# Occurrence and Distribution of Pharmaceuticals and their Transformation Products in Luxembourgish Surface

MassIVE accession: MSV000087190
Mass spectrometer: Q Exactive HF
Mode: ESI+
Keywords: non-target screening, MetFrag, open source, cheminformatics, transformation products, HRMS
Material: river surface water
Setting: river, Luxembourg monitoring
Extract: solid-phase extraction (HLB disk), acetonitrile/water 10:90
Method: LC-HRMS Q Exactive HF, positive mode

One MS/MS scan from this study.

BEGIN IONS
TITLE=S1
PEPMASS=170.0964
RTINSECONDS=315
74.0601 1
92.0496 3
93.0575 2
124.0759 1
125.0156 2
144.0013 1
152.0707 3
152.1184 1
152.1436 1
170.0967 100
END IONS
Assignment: Ion formula probably C12H12N+.
